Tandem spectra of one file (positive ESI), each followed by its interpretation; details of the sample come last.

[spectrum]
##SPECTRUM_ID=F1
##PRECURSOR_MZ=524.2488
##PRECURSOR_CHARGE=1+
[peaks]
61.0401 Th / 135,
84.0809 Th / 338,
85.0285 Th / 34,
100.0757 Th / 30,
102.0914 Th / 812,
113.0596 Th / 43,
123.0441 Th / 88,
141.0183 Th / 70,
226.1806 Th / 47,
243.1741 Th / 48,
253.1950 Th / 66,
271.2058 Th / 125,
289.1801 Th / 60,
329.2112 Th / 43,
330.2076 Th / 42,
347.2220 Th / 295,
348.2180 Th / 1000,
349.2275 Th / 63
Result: Neutral losses: C6H8O6 to 348.2180. Ion C26H38NO10+, likely [M+H]+ of C26H37NO10; structure open. Confidence 0.71. Retention 233 s.

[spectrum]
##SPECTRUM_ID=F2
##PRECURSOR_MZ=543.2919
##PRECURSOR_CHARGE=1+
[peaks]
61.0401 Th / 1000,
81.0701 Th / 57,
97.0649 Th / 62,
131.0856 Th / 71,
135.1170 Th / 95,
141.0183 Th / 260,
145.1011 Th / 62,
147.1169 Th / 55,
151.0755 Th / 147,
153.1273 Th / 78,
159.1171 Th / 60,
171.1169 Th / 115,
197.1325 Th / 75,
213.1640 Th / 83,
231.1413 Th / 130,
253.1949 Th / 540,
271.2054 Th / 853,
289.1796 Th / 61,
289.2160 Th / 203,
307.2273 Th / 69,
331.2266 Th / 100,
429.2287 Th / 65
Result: By mass alone: 171.1169 C13H15+, 153.1273 C10H17O+, 135.1170 C10H15+, 131.0856 C10H11+, 97.0649 C6H9O+. Tentative formulas, best first: C26H43N2O10+, score 0.34. Retention 233 s.

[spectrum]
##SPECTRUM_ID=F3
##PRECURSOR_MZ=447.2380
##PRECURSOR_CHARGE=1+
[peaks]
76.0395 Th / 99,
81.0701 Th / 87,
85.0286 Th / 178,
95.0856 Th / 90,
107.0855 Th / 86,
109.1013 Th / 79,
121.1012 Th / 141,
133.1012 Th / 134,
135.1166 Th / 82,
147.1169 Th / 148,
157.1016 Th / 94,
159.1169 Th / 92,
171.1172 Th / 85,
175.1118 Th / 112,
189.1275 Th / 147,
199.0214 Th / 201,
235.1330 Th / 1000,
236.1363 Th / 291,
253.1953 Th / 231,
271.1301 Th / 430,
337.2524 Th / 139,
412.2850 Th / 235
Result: Best ion formula, uncertain: C25H35O7+. Confidence 0.82. Retention 234 s.

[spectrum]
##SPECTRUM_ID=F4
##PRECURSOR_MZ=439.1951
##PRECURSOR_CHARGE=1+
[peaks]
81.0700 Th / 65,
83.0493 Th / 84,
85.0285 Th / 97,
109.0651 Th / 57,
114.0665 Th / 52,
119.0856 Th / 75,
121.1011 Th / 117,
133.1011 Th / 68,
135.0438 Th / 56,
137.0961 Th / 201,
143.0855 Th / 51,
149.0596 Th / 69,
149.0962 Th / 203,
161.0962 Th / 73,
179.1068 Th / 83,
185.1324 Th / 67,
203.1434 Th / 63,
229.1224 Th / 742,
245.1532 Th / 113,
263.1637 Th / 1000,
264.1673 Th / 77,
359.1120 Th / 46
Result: Neutral losses: C6H8O6 to 263.1637. Best ion formula, uncertain: C20H32NaO9+. A better scan would help confirm this. Confidence 0.66. Retention 234 s.

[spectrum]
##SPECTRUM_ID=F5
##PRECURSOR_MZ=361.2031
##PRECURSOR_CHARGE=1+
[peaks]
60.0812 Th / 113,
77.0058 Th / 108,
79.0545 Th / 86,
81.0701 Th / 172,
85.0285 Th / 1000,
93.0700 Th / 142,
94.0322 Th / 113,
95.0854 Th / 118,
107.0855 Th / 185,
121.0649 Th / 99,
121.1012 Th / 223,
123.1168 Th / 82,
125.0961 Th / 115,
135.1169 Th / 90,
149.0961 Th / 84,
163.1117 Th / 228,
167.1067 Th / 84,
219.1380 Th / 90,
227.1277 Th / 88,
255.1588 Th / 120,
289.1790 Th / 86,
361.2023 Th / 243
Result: By mass alone: 163.1117 C11H15O+, 121.1012 C9H13+, 107.0855 C8H11+, 85.0285 C4H5O2+, 81.0701 C6H9+. Retention 234 s.

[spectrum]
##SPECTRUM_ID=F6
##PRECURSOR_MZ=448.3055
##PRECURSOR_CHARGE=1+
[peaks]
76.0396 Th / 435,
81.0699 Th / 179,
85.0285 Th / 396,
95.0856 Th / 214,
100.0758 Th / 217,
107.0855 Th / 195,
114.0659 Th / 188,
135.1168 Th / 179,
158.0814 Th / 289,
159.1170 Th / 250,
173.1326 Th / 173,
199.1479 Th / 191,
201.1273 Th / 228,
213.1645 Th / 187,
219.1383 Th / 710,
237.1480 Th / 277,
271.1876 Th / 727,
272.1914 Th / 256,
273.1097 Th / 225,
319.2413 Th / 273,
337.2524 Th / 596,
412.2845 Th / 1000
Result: Neutral losses: 2 H2O to 412.2845. [M+H-H2O]+ of C26H43NO6; probably glycohyocholic acid, CC(CCC(=O)NCC(=O)O)C1CCC2C3C(O)C(O)C4CC(O)CCC4(C)C3CCC12C or a near isomer. Confidence 0.75. Retention 235 s.

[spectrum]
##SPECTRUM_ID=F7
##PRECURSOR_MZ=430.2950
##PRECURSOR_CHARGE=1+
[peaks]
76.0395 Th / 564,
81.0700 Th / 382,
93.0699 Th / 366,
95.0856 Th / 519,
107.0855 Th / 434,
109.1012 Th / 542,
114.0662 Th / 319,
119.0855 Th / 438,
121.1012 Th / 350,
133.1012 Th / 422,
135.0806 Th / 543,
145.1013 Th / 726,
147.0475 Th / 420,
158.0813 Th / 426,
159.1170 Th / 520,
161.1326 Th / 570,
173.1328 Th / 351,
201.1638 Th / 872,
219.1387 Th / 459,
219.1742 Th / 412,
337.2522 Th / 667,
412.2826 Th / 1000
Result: The ion is C26H40NO4+. Likely class: Steroids and steroid derivatives. Confidence 1.00. Retention 235 s.

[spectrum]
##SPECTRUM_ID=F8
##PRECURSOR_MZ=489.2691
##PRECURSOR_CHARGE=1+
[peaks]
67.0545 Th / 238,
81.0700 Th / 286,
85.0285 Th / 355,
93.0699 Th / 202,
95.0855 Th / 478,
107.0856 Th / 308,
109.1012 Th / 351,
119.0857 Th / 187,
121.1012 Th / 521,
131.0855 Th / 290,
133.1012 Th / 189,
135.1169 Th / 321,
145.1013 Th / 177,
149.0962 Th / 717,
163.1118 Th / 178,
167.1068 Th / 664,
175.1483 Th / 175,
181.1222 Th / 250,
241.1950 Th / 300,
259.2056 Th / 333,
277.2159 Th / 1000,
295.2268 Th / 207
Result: Ion C24H41O10+, likely [M+H]+ of C24H40O10; structure open. Likely class: Fatty Acyls. Confidence 0.80. Retention 236 s.

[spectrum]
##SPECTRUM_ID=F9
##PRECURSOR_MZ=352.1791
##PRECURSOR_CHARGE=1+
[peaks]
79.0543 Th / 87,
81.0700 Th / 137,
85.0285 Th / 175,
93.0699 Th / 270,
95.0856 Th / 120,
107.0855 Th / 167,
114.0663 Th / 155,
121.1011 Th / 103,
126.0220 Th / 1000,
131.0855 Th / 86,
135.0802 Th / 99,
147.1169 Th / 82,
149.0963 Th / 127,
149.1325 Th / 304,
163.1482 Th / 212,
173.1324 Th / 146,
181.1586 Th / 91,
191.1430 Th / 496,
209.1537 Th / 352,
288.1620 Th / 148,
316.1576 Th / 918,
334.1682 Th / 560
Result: Neutral losses: H2O to 334.1682, 2 H2O to 316.1576. Ion C15H30NO6S+, likely [M+H]+ of C15H29NO6S; structure open. Confidence 0.76. Retention 236 s.
Candidates for C15H29NO6S [M+H]+, with the chance of each: O=C(O)CCCCCCCCCCCC(=O)NCCS(=O)(=O)O (in silico) (13%); not listed (87%)

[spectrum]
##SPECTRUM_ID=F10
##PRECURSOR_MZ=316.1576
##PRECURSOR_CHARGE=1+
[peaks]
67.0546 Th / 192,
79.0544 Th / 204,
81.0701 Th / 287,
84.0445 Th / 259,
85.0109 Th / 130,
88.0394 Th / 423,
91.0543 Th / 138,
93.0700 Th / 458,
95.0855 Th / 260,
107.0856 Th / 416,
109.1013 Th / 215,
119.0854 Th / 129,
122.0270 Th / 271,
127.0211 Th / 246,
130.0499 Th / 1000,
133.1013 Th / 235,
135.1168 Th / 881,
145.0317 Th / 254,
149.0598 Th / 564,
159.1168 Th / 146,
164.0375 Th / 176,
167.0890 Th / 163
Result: Best ion formula, uncertain: C15H26NO4S+. This spectrum alone may not be enough to confirm it. Confidence 0.52. Retention 236 s.

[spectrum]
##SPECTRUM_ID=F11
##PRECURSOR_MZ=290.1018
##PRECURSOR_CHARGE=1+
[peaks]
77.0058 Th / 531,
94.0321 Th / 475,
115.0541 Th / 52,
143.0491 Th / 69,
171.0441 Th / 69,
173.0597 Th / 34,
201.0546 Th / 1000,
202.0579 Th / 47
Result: Best ion formula, uncertain: C15H16NO5+. Much of the strong signal is not assigned to this ion. Retention 237 s.

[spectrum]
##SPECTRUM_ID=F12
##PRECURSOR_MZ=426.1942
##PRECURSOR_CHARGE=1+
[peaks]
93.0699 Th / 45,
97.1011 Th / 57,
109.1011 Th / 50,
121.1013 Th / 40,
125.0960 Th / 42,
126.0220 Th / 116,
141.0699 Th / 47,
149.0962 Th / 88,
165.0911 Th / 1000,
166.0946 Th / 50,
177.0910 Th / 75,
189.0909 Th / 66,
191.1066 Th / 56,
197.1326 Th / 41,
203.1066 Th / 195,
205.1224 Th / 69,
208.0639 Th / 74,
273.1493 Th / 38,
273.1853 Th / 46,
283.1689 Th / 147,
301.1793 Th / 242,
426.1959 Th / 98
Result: Ion C21H32NO6S+, likely [M+H]+ of C21H31NO6S; structure open. Confidence 0.82. Retention 237 s.

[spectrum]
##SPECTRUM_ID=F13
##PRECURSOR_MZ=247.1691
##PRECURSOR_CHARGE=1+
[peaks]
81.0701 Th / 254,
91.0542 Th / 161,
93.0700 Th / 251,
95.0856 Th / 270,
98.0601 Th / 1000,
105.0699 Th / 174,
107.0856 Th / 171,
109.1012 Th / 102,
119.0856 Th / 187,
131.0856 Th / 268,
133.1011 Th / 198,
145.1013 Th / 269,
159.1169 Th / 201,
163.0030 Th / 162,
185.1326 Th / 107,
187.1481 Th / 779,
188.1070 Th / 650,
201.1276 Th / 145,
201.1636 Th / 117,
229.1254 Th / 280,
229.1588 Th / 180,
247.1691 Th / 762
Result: Neutral losses: H2O to 229.1588, CH2O2 to 201.1636, C2H6O to 201.1276, C2H4O2 to 187.1481. The ion is C16H23O2+. Confidence 0.99. Retention 237 s.
Candidates for C16H22O2 [M+H]+, with the chance of each: C=C1CCCC2(C)CC3OC(=O)C4(CC4)C3CC12 (16%); not listed (84%)

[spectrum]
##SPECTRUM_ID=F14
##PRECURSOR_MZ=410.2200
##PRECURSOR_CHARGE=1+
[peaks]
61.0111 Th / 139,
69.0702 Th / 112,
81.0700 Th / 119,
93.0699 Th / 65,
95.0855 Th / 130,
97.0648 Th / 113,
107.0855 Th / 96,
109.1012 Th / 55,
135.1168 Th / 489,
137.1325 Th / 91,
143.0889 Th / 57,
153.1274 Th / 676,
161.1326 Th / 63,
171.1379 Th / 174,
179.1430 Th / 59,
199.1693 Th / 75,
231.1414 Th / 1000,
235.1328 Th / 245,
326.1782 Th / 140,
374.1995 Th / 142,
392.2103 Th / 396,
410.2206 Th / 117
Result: Neutral losses: H2O to 392.2103, 2 H2O to 374.1995. Ion C18H36NO7S+, likely [M+H]+ of C18H35NO7S; structure open. Confidence 0.76. Retention 238 s.

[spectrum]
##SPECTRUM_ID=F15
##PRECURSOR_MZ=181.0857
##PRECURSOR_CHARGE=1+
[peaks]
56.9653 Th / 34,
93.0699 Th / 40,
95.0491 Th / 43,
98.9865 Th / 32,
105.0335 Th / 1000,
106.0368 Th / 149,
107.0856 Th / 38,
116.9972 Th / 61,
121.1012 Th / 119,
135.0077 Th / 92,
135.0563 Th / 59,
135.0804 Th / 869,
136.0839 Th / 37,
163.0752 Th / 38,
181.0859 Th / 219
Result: Neutral losses: CH2O2 to 135.0804. Ion C10H13O3+, likely [M+H]+ of C10H12O3; structure open. Confidence 0.83. Retention 239 s.

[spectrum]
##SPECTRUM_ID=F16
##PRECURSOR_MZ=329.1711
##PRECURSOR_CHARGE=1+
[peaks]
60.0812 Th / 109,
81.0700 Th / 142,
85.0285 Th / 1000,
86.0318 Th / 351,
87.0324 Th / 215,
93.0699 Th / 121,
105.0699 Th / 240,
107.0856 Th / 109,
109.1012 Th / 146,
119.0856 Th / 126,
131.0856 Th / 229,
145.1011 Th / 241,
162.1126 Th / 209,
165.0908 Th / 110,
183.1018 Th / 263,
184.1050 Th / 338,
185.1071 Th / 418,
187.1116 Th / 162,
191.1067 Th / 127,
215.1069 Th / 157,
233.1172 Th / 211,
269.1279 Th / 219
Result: By mass alone: 162.1126 C7H16NO3+, 145.1011 C11H13+, 131.0856 C10H11+, 105.0699 C8H9+, 85.0285 C4H5O2+. Retention 239 s.

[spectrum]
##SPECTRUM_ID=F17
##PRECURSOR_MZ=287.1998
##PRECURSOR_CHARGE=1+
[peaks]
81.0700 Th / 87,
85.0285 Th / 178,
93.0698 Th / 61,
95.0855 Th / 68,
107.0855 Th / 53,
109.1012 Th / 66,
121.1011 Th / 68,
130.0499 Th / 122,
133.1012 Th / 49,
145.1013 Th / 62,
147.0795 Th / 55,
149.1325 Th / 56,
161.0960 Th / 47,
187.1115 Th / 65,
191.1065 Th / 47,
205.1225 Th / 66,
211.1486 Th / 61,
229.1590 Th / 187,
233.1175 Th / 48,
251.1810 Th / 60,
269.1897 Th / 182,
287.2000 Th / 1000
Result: Neutral losses: H2O to 269.1897. Best ion formula, uncertain: C19H27O2+. Confidence 0.81. Retention 239 s.

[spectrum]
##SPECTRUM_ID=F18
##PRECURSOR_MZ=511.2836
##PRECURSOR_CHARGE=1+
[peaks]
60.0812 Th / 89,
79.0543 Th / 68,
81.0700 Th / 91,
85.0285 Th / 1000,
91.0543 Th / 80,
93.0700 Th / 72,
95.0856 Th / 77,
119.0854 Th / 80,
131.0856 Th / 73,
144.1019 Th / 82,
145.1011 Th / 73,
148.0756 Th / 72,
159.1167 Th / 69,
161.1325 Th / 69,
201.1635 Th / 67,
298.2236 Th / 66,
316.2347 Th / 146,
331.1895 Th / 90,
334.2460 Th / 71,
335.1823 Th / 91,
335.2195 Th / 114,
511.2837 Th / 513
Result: By mass alone: 144.1019 C7H14NO2+, 91.0543 C7H7+, 85.0285 C4H5O2+, 81.0700 C6H9+, 60.0812 C3H10N+. Tentative formulas, best first: C26H43N2O6S+, score 0.42. Retention 239 s.

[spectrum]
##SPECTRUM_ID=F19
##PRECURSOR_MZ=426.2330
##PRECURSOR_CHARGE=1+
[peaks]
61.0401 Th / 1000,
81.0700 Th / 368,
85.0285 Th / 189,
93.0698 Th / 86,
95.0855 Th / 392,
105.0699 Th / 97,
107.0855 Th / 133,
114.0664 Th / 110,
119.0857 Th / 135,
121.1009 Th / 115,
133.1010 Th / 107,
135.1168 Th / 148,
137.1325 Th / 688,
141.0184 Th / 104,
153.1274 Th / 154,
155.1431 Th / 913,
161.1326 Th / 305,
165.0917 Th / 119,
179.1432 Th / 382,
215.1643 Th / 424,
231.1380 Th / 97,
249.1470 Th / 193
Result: Ion C18H36NO10+, likely [M+NH4]+ of C18H32O10; structure open. Confidence 0.97. Retention 240 s.

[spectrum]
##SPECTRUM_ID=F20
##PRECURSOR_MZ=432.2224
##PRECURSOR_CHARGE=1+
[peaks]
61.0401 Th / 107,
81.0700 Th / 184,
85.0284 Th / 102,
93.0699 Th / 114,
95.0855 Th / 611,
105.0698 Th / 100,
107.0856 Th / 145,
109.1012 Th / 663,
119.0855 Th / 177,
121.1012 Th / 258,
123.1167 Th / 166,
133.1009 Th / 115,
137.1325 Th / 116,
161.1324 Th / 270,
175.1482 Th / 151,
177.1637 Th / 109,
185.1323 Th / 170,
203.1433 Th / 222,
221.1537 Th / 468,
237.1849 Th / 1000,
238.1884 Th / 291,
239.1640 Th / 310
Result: Ion C20H34NO9+, likely [M+NH4]+ of C20H30O9; structure open. Confidence 0.79. Retention 240 s.

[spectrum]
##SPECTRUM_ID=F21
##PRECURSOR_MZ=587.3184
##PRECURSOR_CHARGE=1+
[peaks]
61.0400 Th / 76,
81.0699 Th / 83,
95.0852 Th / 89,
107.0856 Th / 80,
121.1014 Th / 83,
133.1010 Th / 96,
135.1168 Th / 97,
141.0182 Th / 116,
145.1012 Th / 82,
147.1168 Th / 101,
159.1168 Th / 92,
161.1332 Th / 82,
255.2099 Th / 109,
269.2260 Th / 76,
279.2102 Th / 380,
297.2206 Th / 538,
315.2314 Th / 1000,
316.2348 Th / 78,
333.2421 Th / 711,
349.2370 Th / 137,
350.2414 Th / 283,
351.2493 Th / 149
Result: By mass alone: 159.1168 C12H15+, 147.1168 C11H15+, 135.1168 C10H15+, 133.1010 C10H13+, 95.0852 C7H11+. Tentative formulas, best first: C31H48NaO9+, score 0.11; C28H47N2O11+, score 0.10. Retention 240 s.

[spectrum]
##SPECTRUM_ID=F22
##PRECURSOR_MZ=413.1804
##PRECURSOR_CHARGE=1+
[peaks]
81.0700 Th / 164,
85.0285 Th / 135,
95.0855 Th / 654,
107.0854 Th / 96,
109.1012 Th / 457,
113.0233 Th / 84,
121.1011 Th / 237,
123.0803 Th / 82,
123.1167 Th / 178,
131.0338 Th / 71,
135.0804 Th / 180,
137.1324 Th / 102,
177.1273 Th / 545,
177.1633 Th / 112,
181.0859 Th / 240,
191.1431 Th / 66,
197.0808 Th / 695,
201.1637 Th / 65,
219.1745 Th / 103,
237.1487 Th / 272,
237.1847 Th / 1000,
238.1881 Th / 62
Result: Neutral losses: C6H8O6 to 237.1487. By mass alone: 135.0804 C9H11O+, 123.1167 C9H15+, 121.1011 C9H13+, 109.1012 C8H13+, 95.0855 C7H11+. Tentative formulas, best first: C20H29O9+, score 0.87. If right, neutral C20H28O9, [M+H]+. Retention 241 s.

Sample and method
Source: Homo sapiens
Acquired on: Q Exactive
Study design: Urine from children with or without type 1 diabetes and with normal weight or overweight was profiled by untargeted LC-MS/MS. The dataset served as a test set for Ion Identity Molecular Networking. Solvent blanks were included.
Method: C18 RP-UHPLC, positive mode, Q Exactive
Material: urine
Data set: IIN - Seed Urine Data
